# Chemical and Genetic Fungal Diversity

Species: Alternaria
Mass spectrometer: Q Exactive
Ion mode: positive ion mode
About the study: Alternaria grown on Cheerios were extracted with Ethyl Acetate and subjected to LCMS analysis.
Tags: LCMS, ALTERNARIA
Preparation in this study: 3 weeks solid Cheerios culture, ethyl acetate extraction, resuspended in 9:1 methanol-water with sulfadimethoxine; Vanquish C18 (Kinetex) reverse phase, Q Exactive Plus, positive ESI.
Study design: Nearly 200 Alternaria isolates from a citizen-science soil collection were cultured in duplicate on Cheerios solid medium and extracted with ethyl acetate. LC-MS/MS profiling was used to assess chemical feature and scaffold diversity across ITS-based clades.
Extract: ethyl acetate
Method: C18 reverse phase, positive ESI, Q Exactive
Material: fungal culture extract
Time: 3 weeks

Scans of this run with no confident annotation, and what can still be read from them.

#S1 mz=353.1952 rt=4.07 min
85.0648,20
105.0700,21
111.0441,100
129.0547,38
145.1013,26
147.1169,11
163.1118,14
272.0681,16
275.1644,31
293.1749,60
Likely formula C19H28O6 ([M+H]+, ion C19H29O6+). This scan alone may not settle the call. Confidence 0.78.
Assigned peaks: 85.0648: C5H9O+ | 105.0700: C8H9+ | 111.0441: C6H7O2+ | 129.0547: C6H9O3+ | 145.1013: C11H13+ | 147.1169: C11H15+ | 163.1118: C11H15O+ loss of C8H14O5 | 275.1644: C17H23O3+ loss of C2H6O3 | 293.1749: C17H25O4+ loss of C2H4O2

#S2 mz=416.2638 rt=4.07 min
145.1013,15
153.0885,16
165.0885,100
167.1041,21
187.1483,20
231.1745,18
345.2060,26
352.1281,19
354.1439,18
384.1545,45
Tentative composition C21H38NO7+. This scan alone may not settle the call. Some main peaks are unassigned, so the spectrum may be mixed.

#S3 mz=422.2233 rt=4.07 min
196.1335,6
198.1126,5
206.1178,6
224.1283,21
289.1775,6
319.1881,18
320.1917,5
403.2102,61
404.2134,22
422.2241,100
Tentative composition C21H34NaO7+. The selected precursor is its M+1 isotope peak. Confidence 0.79.
